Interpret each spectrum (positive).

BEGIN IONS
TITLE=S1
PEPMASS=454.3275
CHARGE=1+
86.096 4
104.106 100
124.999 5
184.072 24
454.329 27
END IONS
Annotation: Probably LPC O-14:0, C22H48NO6P, as [M+H]+. RT = 529 s.
Peak formulas, by exact mass: 86.096: C5H12N+; 104.106: C5H14NO+; 124.999: C2H6O4P+; 184.072: C5H15NO4P+; 454.329: C22H49NO6P+ (precursor)

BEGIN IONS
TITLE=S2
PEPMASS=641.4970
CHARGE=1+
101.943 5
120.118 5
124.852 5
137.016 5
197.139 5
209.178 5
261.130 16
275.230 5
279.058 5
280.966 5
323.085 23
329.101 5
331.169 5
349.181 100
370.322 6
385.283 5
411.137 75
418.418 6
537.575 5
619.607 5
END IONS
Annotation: Best ion formula, uncertain: C37H69O8+. A better scan would help confirm this. RT = 530 s

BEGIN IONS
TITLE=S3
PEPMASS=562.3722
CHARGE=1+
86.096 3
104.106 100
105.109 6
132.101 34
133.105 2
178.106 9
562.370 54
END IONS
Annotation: [M+H]+ of C32H51NO7; a weak lead is LDGCC 22:6, CCC=CCC=CCC=CCC=CCC=CCC=CCCC(=O)OCC(O)COC(OCC[N+](C)(C)C)C(=O)[O-] or something close to it. RT = 532 s.
Peak formulas, by exact mass: 104.106: C5H14NO+; 132.101: C6H14NO2+; 178.106: C7H16NO4+; 562.370: C32H52NO7+ (precursor)
Candidates for C32H51NO7 [M+H]+, with the chance of each: 0.66 LDGCC 22:6, CCC=CCC=CCC=CCC=CCC=CCC=CCCC(=O)OCC(O)COC(OCC[N+](C)(C)C)C(=O)[O-]; 0.03 CCC=CCC=CCC=CCC=CCC=CCC=CCCC(=O)OC(CO)COC(OCC[N+](C)(C)C)C(=O)[O-] (in silico); 0.31 other

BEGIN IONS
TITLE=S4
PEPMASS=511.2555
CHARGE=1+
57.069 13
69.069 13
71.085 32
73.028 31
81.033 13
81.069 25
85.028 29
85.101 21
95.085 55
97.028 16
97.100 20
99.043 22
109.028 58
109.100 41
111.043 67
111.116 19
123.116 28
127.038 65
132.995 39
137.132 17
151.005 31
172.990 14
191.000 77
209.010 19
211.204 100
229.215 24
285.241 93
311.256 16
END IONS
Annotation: A weak lead: SQMG 14:0, C23H44O11S, [M+H-H2O]+. RT = 534 s.
Peak formulas, by exact mass: 57.069: C4H9+; 69.069: C5H9+; 71.085: C5H11+; 73.028: C3H5O2+; 81.033: C5H5O+; 81.069: C6H9+; 85.028: C4H5O2+; 85.101: C6H13+; 95.085: C7H11+; 97.028: C5H5O2+; 97.100: C7H13+; 99.043: C5H7O2+; 109.028: C6H5O2+; 109.100: C8H13+; 111.043: C6H7O2+; 111.116: C8H15+; 123.116: C9H15+; 127.038: C6H7O3+; 132.995: C4H5O3S+; 137.132: C10H17+; 151.005: C4H7O4S+; 172.990: C6H5O4S+; 191.000: C6H7O5S+; 209.010: C6H9O6S+; 211.204: C14H27O+; 229.215: C14H29O2+; 285.241: C17H33O3+; 311.256: C19H35O3+ (loss of C4H8O7S)

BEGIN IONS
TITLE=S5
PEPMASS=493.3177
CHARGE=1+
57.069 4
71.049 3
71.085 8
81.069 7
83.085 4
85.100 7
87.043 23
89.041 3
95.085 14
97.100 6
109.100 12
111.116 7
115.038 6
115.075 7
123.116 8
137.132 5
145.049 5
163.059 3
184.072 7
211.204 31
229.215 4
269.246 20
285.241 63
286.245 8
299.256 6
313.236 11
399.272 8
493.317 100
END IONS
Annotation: By mass alone: 145.049 C6H9O4+, 137.132 C10H17+, 123.116 C9H15+, 115.075 C6H11O2+, 115.038 C5H7O3+, 111.116 C8H15+, 109.100 C8H13+, 97.100 C7H13+, 95.085 C7H11+, 87.043 C4H7O2+, 85.100 C6H13+, 83.085 C6H11+, 81.069 C6H9+, 71.085 C5H11+, 71.049 C4H7O+, 57.069 C4H9+. Candidate ion formulas, none certain: C25H49O7S+, score 0.35. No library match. RT = 536 s

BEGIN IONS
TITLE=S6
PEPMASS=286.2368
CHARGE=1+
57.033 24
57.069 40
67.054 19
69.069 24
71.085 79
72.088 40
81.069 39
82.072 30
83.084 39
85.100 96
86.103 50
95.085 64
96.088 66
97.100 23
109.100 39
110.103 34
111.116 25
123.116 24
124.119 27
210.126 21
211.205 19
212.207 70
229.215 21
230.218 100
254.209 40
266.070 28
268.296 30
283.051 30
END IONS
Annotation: Precursor loses CH4O to 254.209, C2H5NO2 to 211.205. By mass alone: 123.116 C9H15+, 111.116 C8H15+, 109.100 C8H13+, 97.100 C7H13+, 95.085 C7H11+, 85.100 C6H13+, 83.084 C6H11+, 81.069 C6H9+, 71.085 C5H11+, 69.069 C5H9+, 67.054 C5H7+, 57.069 C4H9+, 57.033 C3H5O+. No confident formula. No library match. RT = 537 s

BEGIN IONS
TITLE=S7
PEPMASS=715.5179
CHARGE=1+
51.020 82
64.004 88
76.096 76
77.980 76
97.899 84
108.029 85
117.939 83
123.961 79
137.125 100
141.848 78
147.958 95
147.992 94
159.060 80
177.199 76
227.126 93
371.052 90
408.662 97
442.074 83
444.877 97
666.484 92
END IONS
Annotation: Best ion formula, uncertain: C36H75O13+. A better scan would help confirm this. RT = 541 s

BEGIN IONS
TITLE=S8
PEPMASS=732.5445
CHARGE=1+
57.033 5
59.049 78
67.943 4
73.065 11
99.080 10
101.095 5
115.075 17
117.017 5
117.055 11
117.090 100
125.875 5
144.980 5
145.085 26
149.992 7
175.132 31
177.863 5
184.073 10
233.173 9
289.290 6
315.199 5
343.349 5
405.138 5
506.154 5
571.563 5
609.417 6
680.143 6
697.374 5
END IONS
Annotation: Likely PPG (12), CC(O)COC(C)COC(C)COC(C)COC(C)COC(C)COC(C)COC(C)COC(C)COC(C)COC(C)COC(C)CO (C36H74O13, [M+NH4]+). Class: Organooxygen compounds. RT = 542 s.
Peak formulas, by exact mass: 57.033: C3H5O+; 59.049: C3H7O+; 73.065: C4H9O+; 99.080: C6H11O+; 101.095: C6H13O+; 115.075: C6H11O2+; 117.017: C4H5O4+; 117.055: C5H9O3+; 117.090: C6H13O2+; 145.085: C7H13O3+; 175.132: C9H19O3+; 233.173: C12H25O4+
Candidates for C36H74O13 [M+NH4]+, with the chance of each: 0.90 PPG (12), CC(O)COC(C)COC(C)COC(C)COC(C)COC(C)COC(C)COC(C)COC(C)COC(C)COC(C)COC(C)CO; 0.10 other

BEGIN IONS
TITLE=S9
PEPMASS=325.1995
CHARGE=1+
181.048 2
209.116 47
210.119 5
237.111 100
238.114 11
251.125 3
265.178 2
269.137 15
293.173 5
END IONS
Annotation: C18H29O5+; most likely C18H28O5 as [M+H]+. No structure assigned. RT = 544 s.
Peak formulas, by exact mass: 209.116: C12H17O3+ (loss of C6H12O2); 237.111: C13H17O4+ (loss of C5H12O); 269.137: C14H21O5+ (loss of C4H8); 293.173: C17H25O4+ (loss of CH4O)

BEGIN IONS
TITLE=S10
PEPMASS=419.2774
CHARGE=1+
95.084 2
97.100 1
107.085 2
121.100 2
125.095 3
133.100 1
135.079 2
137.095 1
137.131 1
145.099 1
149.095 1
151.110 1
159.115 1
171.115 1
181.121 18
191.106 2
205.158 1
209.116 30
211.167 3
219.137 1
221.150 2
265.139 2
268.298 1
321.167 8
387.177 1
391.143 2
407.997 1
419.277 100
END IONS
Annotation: [M+H]+ of C25H38O5; probably smenopyrone, CCc1oc(C(C)C(O)C(C)C2=C(C)C(=O)C(C)C(C(C)CC)O2)c(C)c(=O)c1C or a near isomer. Class: Prenol lipids. RT = 544 s.
Peak formulas, by exact mass: 95.084: C7H11+; 97.100: C7H13+; 107.085: C8H11+; 121.100: C9H13+; 125.095: C8H13O+; 135.079: C9H11O+; 137.095: C9H13O+; 137.131: C10H17+; 145.099: C11H13+; 149.095: C10H13O+; 151.110: C10H15O+; 171.115: C13H15+; 181.121: C11H17O2+; 191.106: C12H15O2+; 205.158: C14H21O+; 209.116: C12H17O3+; 211.167: C13H23O2+; 321.167: C18H25O5+ (loss of C7H14); 419.277: C25H39O5+ (precursor)
Candidates for C25H38O5 [M+H]+, with the chance of each: 0.38 smenopyrone, CCc1oc(C(C)C(O)C(C)C2=C(C)C(=O)C(C)C(C(C)CC)O2)c(C)c(=O)c1C; 0.62 other

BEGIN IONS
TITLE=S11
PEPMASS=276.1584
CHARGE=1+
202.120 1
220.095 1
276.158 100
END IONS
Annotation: Composition C16H22NO3+; not identified further. This ion alone may not settle the call. RT = 548 s

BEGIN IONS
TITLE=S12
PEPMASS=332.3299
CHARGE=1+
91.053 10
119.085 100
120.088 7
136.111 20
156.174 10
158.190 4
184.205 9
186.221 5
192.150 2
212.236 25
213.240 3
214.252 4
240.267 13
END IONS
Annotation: Candidate ion formulas, none certain: C23H42N+, score 0.87. If C23H42N+: main product ions: 240.267 C16H34N+, 214.252 C14H32N+, 212.236 C14H30N+, 186.221 C12H28N+, 184.205 C12H26N+, 156.174 C10H22N+, 136.111 C9H14N+, 119.085 C9H11+, 91.053 C7H7+. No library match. RT = 548 s

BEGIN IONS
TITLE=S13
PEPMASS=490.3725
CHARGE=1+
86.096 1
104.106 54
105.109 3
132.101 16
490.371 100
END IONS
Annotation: [M+H]+ of C26H51NO7; probably LDGCC 16:0, CCCCCCCCCCCCCCCC(=O)OCC(O)COC(OCC[N+](C)(C)C)C(=O)[O-] or a near isomer. RT = 551 s.
Peak formulas, by exact mass: 104.106: C5H14NO+; 132.101: C6H14NO2+; 490.371: C26H52NO7+ (precursor)
Candidates for C26H51NO7 [M+H]+, with the chance of each: 0.84 LDGCC 16:0, CCCCCCCCCCCCCCCC(=O)OCC(O)COC(OCC[N+](C)(C)C)C(=O)[O-]; 0.16 other

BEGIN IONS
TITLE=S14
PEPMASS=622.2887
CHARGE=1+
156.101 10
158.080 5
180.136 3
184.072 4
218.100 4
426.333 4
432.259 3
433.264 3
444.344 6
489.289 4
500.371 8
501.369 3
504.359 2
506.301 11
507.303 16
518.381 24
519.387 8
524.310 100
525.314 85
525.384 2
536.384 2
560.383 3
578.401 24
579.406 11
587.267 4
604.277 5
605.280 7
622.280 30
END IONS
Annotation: Precursor loses H3PO4 to 524.310. By mass alone: 156.101 C8H14NO2+. Candidate ion formulas, none certain: C33H46NNaO7P+, score 0.11. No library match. RT = 557 s

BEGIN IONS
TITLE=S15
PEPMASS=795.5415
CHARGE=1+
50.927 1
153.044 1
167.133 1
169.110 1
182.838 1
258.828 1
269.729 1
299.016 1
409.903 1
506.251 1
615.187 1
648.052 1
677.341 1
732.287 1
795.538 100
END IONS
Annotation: Best ion formula, uncertain: C39H80NaO14+. This ion alone may not settle the call. RT = 561 s

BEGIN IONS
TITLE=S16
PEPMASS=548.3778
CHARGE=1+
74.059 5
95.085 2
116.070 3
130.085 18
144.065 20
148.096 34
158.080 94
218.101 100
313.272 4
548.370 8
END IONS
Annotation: Candidate ion formulas, none certain: C28H54NO9+, score 0.81. If C28H54NO9+: fragments: 313.272 C19H37O3+, 218.101 C9H16NO5+, 158.080 C7H12NO3+. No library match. RT = 562 s

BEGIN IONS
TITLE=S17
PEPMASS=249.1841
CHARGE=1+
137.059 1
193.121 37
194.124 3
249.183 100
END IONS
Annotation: Likely 3',5'-Bis(tert-butyl)-4'-hydroxyacetophenone, CC(=O)c1cc(C(C)(C)C)c(O)c(C(C)(C)C)c1 (C16H24O2, [M+H]+). RT = 563 s.
Peak formulas, by exact mass: 193.121: C12H17O2+ (*c1cc(C(C)=O)cc(C(C)(C)C)c1O); 249.183: C16H25O2+ (precursor)
Candidates for C16H24O2 [M+H]+, with the chance of each: 0.75 3',5'-Bis(tert-butyl)-4'-hydroxyacetophenone, CC(=O)c1cc(C(C)(C)C)c(O)c(C(C)(C)C)c1; 0.03 1-(3,5-ditert-butyl-2-hydroxyphenyl)ethanone, CC(=O)c1cc(C(C)(C)C)cc(C(C)(C)C)c1O; 0.03 7-tert-butyl-2,2,8-trimethyl-3,4-dihydrochromen-6-ol, Cc1c2c(cc(O)c1C(C)(C)C)CCC(C)(C)O2; 0.19 other

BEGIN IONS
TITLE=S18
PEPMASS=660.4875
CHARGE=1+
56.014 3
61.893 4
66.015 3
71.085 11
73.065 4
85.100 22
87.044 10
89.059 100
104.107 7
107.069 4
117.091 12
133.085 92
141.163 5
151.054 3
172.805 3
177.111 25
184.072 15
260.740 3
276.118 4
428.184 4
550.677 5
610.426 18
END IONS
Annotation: [M+NH4]+ of C32H66O12; a weak lead is CCCCCCCCCCOCCOCCOCCOCCOCCOCCOCCOCCOCCOCCOCCO or something close to it. Class: Organooxygen compounds. RT = 564 s.
Peak formulas, by exact mass: 71.085: C5H11+; 85.100: C6H13+; 87.044: C4H7O2+; 89.059: C4H9O2+; 117.091: C6H13O2+; 133.085: C6H13O3+; 141.163: C10H21+; 177.111: C8H17O4+; 184.072: C9H12O4+•
Candidates for C32H66O12 [M+NH4]+, with the chance of each: 0.58 CCCCCCCCCCOCCOCCOCCOCCOCCOCCOCCOCCOCCOCCOCCO; 0.42 other

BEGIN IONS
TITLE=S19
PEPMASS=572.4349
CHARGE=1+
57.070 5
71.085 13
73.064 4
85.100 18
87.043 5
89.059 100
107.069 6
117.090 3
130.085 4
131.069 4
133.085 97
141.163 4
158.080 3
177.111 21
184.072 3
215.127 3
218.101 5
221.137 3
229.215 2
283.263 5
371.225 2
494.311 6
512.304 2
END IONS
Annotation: [M+NH4]+ of C28H58O10; a weak lead is CCCCCCCCCCOCCOCCOCCOCCOCCOCCOCCOCCOCCO or something close to it. Class: Organooxygen compounds. RT = 565 s.
Peak formulas, by exact mass: 57.070: C4H9+; 71.085: C5H11+; 73.064: C4H9O+; 85.100: C6H13+; 87.043: C4H7O2+; 89.059: C4H9O2+; 107.069: C4H11O3+; 133.085: C6H13O3+; 141.163: C10H21+; 177.111: C8H17O4+; 218.101: C9H16NO5+
Candidates for C28H58O10 [M+NH4]+, with the chance of each: 0.52 CCCCCCCCCCOCCOCCOCCOCCOCCOCCOCCOCCOCCO; 0.04 CC(C)CCCCCCCOCCOCCOCCOCCOCCOCCOCCOCCOCCO; 0.44 other

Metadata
Source given for the study: environmental samples
MS platform: LTQ Orbitrap Elite
Study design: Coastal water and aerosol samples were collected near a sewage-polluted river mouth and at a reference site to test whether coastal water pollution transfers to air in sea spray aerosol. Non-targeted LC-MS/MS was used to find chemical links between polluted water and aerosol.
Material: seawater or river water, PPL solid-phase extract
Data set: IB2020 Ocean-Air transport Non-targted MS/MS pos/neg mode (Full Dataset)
